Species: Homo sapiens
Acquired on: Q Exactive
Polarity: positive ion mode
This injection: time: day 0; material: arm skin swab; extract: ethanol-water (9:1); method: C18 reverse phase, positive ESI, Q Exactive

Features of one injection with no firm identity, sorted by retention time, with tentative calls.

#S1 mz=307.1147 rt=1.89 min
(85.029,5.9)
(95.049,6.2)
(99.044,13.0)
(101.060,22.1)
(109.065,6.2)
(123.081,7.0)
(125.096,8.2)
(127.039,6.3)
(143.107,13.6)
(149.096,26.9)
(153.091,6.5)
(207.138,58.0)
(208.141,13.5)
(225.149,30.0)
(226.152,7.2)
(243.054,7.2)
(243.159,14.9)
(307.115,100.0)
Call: Ion formula probably C14H20NaO6+. Another ion of the same compound would help confirm this.
Fragment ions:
  307.115 C14H20NaO6+ precursor
  153.091 C9H13O2+
  149.096 C10H13O+
  143.107 C8H15O2+
  127.039 C6H7O3+
  109.065 C7H9O+
  101.060 C5H9O2+
  99.044 C5H7O2+
  95.049 C6H7O+
  85.029 C4H5O2+

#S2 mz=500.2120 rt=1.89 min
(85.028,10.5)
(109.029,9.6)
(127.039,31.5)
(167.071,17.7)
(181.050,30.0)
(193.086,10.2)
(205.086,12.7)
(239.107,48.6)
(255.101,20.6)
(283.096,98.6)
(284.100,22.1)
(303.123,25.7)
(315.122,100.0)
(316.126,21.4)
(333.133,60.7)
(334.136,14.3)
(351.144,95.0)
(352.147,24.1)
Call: C23H34NO11+; most likely C23H30O11 as [M+NH4]+. No structure assigned.
Fragment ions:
  351.144 C18H23O7+
  333.133 C18H21O6+
  303.123 C17H19O5+
  255.101 C16H15O3+
  239.107 C16H15O2+
  205.086 C12H13O3+
  193.086 C11H13O3+
  181.050 C9H9O4+
  167.071 C9H11O3+
  127.039 C6H7O3+
  109.029 C6H5O2+
  85.028 C4H5O2+

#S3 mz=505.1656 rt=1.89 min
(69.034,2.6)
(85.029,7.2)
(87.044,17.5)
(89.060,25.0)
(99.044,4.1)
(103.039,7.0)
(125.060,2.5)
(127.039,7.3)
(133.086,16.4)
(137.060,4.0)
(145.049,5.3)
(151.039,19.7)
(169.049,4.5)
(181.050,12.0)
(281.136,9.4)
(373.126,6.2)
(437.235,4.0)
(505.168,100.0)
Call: C23H30NaO11+; most likely C23H30O11 as [M+Na]+. No structure assigned. Another ion of the same compound would help confirm this.
Fragment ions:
  505.168 C23H30NaO11+ precursor
  373.126 C18H22NaO7+
  281.136 C13H22NaO5+
  181.050 C9H9O4+
  169.049 C8H9O4+
  151.039 C8H7O3+
  145.049 C6H9O4+
  137.060 C8H9O2+
  133.086 C6H13O3+
  127.039 C6H7O3+
  125.060 C7H9O2+
  103.039 C4H7O3+
  99.044 C5H7O2+
  89.060 C4H9O2+
  87.044 C4H7O2+
  85.029 C4H5O2+
  69.034 C4H5O+

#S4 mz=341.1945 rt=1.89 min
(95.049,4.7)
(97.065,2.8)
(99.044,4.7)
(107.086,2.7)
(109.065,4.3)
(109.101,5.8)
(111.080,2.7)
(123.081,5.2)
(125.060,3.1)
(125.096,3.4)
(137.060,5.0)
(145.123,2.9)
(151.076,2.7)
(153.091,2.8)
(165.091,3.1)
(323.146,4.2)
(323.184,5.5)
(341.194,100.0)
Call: Ion formula probably C18H29O6+.
Fragment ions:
  341.194 C18H29O6+ precursor
  323.184 C18H27O5+ (H2O lost)
  165.091 C10H13O2+
  153.091 C9H13O2+
  151.076 C9H11O2+
  145.123 C8H17O2+
  137.060 C8H9O2+
  125.060 C7H9O2+
  111.080 C7H11O+
  109.101 C8H13+
  109.065 C7H9O+
  107.086 C8H11+
  99.044 C5H7O2+
  97.065 C6H9O+
  95.049 C6H7O+

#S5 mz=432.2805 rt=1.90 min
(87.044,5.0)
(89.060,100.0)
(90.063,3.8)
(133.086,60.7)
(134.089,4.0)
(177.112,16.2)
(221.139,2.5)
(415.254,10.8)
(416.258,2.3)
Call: Likely Nonaethylene glycol, OCCOCCOCCOCCOCCOCCOCCOCCOCCO (C18H38O10, [M+NH4]+). Likely class: Organooxygen compounds.
Structure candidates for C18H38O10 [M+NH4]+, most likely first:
  0.88 Nonaethylene glycol, OCCOCCOCCOCCOCCOCCOCCOCCOCCO
  0.12 none of these
Fragment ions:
  415.254 C18H39O10+ (NH3 lost)
  177.112 C8H17O4+ (piece *CCOCCOCCOCCO)
  133.086 C6H13O3+ (piece *CCOCCOCCO)
  89.060 C4H9O2+ (piece *CCOCCO)
  87.044 C4H7O2+

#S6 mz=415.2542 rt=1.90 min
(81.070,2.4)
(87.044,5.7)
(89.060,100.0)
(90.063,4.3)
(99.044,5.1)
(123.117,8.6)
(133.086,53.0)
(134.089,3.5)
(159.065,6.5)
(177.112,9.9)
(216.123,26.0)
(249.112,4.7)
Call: Likely Nonaethylene glycol, OCCOCCOCCOCCOCCOCCOCCOCCOCCO (C18H38O10, [M+H]+). Likely class: Organooxygen compounds.
Structure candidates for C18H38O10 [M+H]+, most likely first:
  0.89 Nonaethylene glycol, OCCOCCOCCOCCOCCOCCOCCOCCOCCO
  0.11 none of these
Fragment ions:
  177.112 C8H17O4+ (piece *CCOCCOCCOCCO)
  159.065 C7H11O4+
  133.086 C6H13O3+ (piece *CCOCCOCCO)
  123.117 C9H15+
  99.044 C5H7O2+
  89.060 C4H9O2+ (piece *CCOCCO)
  87.044 C4H7O2+

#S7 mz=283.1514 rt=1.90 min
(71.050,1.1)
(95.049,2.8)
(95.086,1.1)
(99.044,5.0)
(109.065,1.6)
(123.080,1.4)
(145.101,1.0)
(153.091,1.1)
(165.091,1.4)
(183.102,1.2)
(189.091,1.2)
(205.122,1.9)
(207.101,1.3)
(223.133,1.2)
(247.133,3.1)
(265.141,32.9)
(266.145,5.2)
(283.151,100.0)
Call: C13H24NaO5+; most likely C13H24O5 as [M+Na]+. No structure assigned.
Fragment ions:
  283.151 C13H24NaO5+ precursor
  265.141 C13H22NaO4+ (H2O lost)
  205.122 C13H17O2+ (H7NaO3 lost)
  165.091 C10H13O2+
  109.065 C7H9O+
  99.044 C5H7O2+
  95.049 C6H7O+

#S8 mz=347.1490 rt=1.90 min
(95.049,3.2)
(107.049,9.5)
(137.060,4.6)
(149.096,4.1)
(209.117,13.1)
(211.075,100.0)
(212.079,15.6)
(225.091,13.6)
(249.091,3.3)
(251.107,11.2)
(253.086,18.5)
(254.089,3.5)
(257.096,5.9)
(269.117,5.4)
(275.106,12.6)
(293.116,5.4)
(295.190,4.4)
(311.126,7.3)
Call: [M+H]+ of C19H22O6; a weak lead is Oc1ccc2cc1-c1cc(ccc1O)CC(O)C(O)CC(O)C(O)C2 or something close to it.
Structure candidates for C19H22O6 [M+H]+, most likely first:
  0.35 Oc1ccc2cc1-c1cc(ccc1O)CC(O)C(O)CC(O)C(O)C2
  0.10 Oc1ccc2cc1-c1cc(ccc1O)CC(O)C(O)C(O)CC(O)C2
  0.55 none of these
Fragment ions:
  311.126 C19H19O4+ (2 H2O lost)
  293.116 C19H17O3+ (3 H2O lost)
  275.106 C19H15O2+ (H8O4 lost)
  269.117 C17H17O3+ (C2H6O3 lost)
  257.096 C19H13O+ (H10O5 lost)
  253.086 C16H13O3+ (C3H10O3 lost)
  251.107 C17H15O2+ (C2H8O4 lost)
  225.091 C15H13O2+
  211.075 C14H11O2+
  209.117 C12H17O3+
  149.096 C10H13O+
  137.060 C8H9O2+
  107.049 C7H7O+

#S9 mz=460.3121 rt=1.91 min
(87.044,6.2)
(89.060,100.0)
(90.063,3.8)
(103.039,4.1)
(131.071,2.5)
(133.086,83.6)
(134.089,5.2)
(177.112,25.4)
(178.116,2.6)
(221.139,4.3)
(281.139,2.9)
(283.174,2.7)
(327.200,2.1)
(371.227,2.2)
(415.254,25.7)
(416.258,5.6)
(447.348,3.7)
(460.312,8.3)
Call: Tentatively PEG-10EO, CCOCCOCCOCCOCCOCCOCCOCCOCCOCCO (C20H42O10, [M+NH4]+).
Structure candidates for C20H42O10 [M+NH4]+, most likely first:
  0.55 PEG-10EO, CCOCCOCCOCCOCCOCCOCCOCCOCCOCCO
  0.45 none of these
Fragment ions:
  460.312 C20H46NO10+ precursor
  415.254 C18H39O10+ (C2H7N lost)
  221.139 C10H21O5+
  177.112 C8H17O4+
  133.086 C6H13O3+
  103.039 C4H7O3+
  89.060 C4H9O2+
  87.044 C4H7O2+

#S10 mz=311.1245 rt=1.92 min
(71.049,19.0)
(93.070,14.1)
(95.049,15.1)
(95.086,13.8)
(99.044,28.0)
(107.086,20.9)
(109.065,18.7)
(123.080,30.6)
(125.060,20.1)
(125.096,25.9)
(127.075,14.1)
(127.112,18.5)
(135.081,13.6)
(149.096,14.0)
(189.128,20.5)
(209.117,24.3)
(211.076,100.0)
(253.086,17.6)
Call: By mass alone: 107.086 C8H11+, 95.086 C7H11+, 93.070 C7H9+. Ranked ion formulas (unconfirmed): C17H20NaO4+, score 0.12. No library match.

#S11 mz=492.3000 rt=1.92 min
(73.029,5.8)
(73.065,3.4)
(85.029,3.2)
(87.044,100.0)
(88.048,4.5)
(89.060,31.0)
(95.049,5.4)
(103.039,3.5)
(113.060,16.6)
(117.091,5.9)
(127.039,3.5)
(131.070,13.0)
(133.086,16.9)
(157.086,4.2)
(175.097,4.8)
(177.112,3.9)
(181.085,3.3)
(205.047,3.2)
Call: [M+NH4]+ of C20H42O12; a weak lead is OCCOCCOCCOCCOCCOOCCOCCOCCOCCOCCO or something close to it. Likely class: Organooxygen compounds.
Structure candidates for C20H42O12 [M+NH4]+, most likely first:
  0.20 OCCOCCOCCOCCOCCOOCCOCCOCCOCCOCCO
  0.80 none of these
Fragment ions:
  175.097 C8H15O4+
  157.086 C8H13O3+
  133.086 C6H13O3+
  131.070 C6H11O3+
  117.091 C6H13O2+
  113.060 C6H9O2+
  95.049 C6H7O+
  89.060 C4H9O2+
  87.044 C4H7O2+
  73.029 C3H5O2+

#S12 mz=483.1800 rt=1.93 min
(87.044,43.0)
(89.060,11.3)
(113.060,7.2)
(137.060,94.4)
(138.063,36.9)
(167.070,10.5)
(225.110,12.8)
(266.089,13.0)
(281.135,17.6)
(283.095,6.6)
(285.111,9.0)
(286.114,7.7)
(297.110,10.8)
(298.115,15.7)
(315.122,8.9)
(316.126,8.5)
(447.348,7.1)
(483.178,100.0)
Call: By mass alone: 89.060 C4H9O2+, 87.044 C4H7O2+. No formula scored well. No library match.

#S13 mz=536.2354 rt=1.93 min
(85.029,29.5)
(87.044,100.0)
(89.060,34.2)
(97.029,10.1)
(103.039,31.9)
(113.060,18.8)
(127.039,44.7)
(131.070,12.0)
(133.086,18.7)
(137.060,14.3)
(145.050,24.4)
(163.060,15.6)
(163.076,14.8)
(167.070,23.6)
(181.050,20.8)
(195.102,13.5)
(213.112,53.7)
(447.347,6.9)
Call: C23H38NO13+; most likely C23H34O13 as [M+NH4]+. No structure assigned.
Fragment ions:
  213.112 C11H17O4+
  195.102 C11H15O3+
  181.050 C9H9O4+
  167.070 C9H11O3+
  163.076 C10H11O2+
  163.060 C6H11O5+
  145.050 C6H9O4+
  137.060 C8H9O2+
  133.086 C6H13O3+
  131.070 C6H11O3+
  127.039 C6H7O3+
  113.060 C6H9O2+
  103.039 C4H7O3+
  97.029 C5H5O2+
  89.060 C4H9O2+
  87.044 C4H7O2+
  85.029 C4H5O2+

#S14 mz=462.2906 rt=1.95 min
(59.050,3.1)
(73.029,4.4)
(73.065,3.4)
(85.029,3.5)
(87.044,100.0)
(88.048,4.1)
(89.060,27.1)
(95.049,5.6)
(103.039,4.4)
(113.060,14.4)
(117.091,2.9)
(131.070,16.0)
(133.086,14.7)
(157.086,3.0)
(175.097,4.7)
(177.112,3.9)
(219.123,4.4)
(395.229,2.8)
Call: C19H44NO11+; most likely C19H40O11 as [M+NH4]+. No structure assigned.
Structure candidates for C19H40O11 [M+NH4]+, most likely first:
  0.18 COC(O)COCCOCCOCCOCCOCCOCCOCCOCCO
  0.05 OCCOCCOCCOCCOCCOCCOCCOCCOCCOCO
  0.77 none of these
Fragment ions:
  219.123 C10H19O5+
  175.097 C8H15O4+
  133.086 C6H13O3+
  131.070 C6H11O3+
  113.060 C6H9O2+
  103.039 C4H7O3+
  95.049 C6H7O+
  89.060 C4H9O2+
  87.044 C4H7O2+
  73.029 C3H5O2+

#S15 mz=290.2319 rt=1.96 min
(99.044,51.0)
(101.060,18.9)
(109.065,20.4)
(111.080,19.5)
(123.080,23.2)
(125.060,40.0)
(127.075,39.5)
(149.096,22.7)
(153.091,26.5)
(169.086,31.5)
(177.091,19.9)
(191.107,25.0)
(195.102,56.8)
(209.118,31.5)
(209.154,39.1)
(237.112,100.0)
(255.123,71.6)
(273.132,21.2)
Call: Ion formula probably C15H32NO4+.
Fragment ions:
  209.154 C13H21O2+ (C2H11NO2 lost)
  153.091 C9H13O2+
  149.096 C10H13O+
  127.075 C7H11O2+
  125.060 C7H9O2+
  111.080 C7H11O+
  109.065 C7H9O+
  101.060 C5H9O2+
  99.044 C5H7O2+

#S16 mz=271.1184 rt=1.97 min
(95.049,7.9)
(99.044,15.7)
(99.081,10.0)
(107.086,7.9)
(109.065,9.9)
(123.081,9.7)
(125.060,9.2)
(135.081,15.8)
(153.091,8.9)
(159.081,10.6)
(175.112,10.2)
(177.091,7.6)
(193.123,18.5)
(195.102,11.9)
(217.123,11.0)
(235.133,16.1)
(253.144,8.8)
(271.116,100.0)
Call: Ion formula probably C13H19O6+. The call may need more than this one scan.
Fragment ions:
  271.116 C13H19O6+ precursor
  195.102 C11H15O3+ (C2H4O3 lost)
  193.123 C12H17O2+ (CH2O4 lost)
  177.091 C11H13O2+ (C2H6O4 lost)
  175.112 C12H15O+ (CH4O5 lost)
  159.081 C11H11O+
  153.091 C9H13O2+
  135.081 C9H11O+
  125.060 C7H9O2+
  109.065 C7H9O+
  107.086 C8H11+
  99.081 C6H11O+
  99.044 C5H7O2+
  95.049 C6H7O+

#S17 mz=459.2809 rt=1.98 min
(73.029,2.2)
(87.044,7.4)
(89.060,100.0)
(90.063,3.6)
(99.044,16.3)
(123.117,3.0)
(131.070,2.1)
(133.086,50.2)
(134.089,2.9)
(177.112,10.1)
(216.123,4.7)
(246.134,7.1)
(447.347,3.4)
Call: Likely decaethylene glycol, OCCOCCOCCOCCOCCOCCOCCOCCOCCOCCO (C20H42O11, [M+H]+).
Structure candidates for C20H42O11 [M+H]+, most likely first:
  0.76 decaethylene glycol, OCCOCCOCCOCCOCCOCCOCCOCCOCCOCCO
  0.24 none of these
Fragment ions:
  177.112 C8H17O4+ (piece *CCOCCOCCOCCO)
  133.086 C6H13O3+ (piece *CCOCCOCCO)
  99.044 C5H7O2+
  89.060 C4H9O2+ (piece *CCOCCO)
  87.044 C4H7O2+

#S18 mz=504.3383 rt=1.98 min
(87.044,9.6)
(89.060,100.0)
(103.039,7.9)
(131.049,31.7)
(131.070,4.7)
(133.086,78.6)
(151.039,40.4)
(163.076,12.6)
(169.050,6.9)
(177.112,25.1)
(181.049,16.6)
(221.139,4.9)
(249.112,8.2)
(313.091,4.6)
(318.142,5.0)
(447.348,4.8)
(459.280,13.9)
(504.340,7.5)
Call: Tentatively CCOCCOCCOCCOCCOCCOCCOCCOCCOCCOCCO (C22H46O11, [M+NH4]+).
Structure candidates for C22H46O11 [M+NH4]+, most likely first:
  0.58 CCOCCOCCOCCOCCOCCOCCOCCOCCOCCOCCO
  0.03 OCCOCCOCCOCCOCCCCOCCOCCOCCOCCOCCO
  0.39 none of these
Fragment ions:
  504.340 C22H50NO11+ precursor
  459.280 C20H43O11+ (C2H7N lost)
  318.142 C10H24NO10+
  249.112 C14H17O4+
  221.139 C10H21O5+
  181.049 C9H9O4+
  177.112 C8H17O4+
  169.050 C8H9O4+
  163.076 C10H11O2+
  151.039 C8H7O3+
  133.086 C6H13O3+
  131.070 C6H11O3+
  131.049 C9H7O+
  103.039 C4H7O3+
  89.060 C4H9O2+
  87.044 C4H7O2+

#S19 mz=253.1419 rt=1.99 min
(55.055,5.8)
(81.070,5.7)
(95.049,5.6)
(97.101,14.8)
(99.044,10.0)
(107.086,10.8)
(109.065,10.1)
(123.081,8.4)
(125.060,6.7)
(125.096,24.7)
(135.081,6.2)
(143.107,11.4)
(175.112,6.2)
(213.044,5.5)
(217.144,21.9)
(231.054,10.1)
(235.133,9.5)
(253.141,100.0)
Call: Ranked ion formulas (unconfirmed): C14H21O4+, score 0.77. The first would be C14H20O4 as [M+H]+. Under C14H21O4+: assigned ions: 235.133 C14H19O3+, 175.112 C12H15O+, 143.107 C8H15O2+, 135.081 C9H11O+, 125.060 C7H9O2+, 109.065 C7H9O+, 107.086 C8H11+, 99.044 C5H7O2+, 97.101 C7H13+, 95.049 C6H7O+, 81.070 C6H9+, 55.055 C4H7+. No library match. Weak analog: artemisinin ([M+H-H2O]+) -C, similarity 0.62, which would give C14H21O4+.

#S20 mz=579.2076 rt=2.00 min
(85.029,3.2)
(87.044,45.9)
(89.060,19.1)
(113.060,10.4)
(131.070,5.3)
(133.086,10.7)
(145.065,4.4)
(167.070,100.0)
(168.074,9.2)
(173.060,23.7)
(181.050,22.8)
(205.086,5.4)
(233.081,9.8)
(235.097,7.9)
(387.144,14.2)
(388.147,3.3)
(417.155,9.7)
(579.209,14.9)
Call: Ion formula probably C28H35O13+.
Fragment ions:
  579.209 C28H35O13+ precursor
  417.155 C22H25O8+
  387.144 C21H23O7+
  235.097 C13H15O4+
  233.081 C13H13O4+
  205.086 C12H13O3+
  181.050 C9H9O4+
  173.060 C11H9O2+
  167.070 C9H11O3+
  145.065 C10H9O+
  133.086 C6H13O3+
  131.070 C6H11O3+
  113.060 C6H9O2+
  89.060 C4H9O2+
  87.044 C4H7O2+

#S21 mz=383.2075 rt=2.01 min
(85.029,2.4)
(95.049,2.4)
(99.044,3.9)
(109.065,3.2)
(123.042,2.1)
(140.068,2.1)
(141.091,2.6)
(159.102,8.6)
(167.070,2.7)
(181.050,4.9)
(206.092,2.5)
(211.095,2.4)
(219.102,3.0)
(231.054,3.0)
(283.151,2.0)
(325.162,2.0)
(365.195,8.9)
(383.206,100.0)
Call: Ranked ion formulas (unconfirmed): C21H27N4O3+, score 0.62. The first would be C21H26N4O3 as [M+H]+. Under C21H27N4O3+: fragments: 365.195 C21H25N4O2+, 219.102 C13H15O3+, 206.092 C10H12N3O2+, 167.070 C9H11O3+, 159.102 C8H15O3+, 141.091 C8H13O2+, 109.065 C7H9O+, 99.044 C5H7O2+, 95.049 C6H7O+, 85.029 C4H5O2+. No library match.

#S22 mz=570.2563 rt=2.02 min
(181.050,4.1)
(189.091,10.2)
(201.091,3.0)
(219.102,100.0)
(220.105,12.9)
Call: [M+NH4]+ of C27H36O12; a weak lead is 5'-Methoxyisolariciresinol 3alpha-O-beta-glucopyranoside, COc1cc2c(cc1O)C(c1cc(OC)c(O)c(OC)c1)C(COC1OC(CO)C(O)C(O)C1O)C(CO)C2 or something close to it. Likely class: Lignan glycosides.
Structure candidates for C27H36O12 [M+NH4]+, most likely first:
  0.18 5'-Methoxyisolariciresinol 3alpha-O-beta-glucopyranoside, COc1cc2c(cc1O)C(c1cc(OC)c(O)c(OC)c1)C(COC1OC(CO)C(O)C(O)C1O)C(CO)C2
  0.13 Lyoniside, COc1cc(C2c3c(cc(OC)c(O)c3OC)CC(CO)C2COC2OCC(O)C(O)C2O)cc(OC)c1O
  0.69 none of these
Fragment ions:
  219.102 C13H15O3+
  189.091 C12H13O2+
  181.050 C9H9O4+

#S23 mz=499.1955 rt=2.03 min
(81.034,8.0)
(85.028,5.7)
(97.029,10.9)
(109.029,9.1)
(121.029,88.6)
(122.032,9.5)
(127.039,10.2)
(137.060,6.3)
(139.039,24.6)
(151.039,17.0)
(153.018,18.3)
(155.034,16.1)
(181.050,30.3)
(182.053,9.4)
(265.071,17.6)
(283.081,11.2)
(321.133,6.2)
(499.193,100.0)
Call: Ion formula probably C25H32NaO9+. Another ion of the same compound would help confirm this.
Fragment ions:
  499.193 C25H32NaO9+ precursor
  265.071 C13H13O6+
  181.050 C9H9O4+
  155.034 C7H7O4+
  153.018 C7H5O4+
  151.039 C8H7O3+
  139.039 C7H7O3+
  137.060 C8H9O2+
  127.039 C6H7O3+
  121.029 C7H5O2+
  109.029 C6H5O2+
  97.029 C5H5O2+
  85.028 C4H5O2+
  81.034 C5H5O+

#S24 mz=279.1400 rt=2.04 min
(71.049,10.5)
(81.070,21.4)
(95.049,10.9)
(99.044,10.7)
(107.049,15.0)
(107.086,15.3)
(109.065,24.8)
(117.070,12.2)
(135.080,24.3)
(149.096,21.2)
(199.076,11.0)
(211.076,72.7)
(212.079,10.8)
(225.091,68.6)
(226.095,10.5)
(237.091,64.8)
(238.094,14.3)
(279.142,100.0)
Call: By mass alone: 117.070 C9H9+, 107.086 C8H11+, 81.070 C6H9+. No formula scored well. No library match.

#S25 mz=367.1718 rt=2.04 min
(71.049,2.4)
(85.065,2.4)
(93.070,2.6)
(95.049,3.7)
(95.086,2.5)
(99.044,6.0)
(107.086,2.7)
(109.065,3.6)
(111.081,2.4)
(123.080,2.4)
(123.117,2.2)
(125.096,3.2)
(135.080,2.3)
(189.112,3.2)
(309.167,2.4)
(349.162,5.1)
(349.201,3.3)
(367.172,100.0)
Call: Ion formula probably C17H28NaO7+. This scan alone may not settle the call.
Fragment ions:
  367.172 C17H28NaO7+ precursor
  349.162 C17H26NaO6+ (H2O lost)
  309.167 C15H26NaO5+ (C2H2O2 lost)
  189.112 C9H17O4+
  135.080 C9H11O+
  123.117 C9H15+
  111.081 C7H11O+
  109.065 C7H9O+
  107.086 C8H11+
  99.044 C5H7O2+
  95.086 C7H11+
  95.049 C6H7O+
  93.070 C7H9+
  85.065 C5H9O+
  71.049 C4H7O+
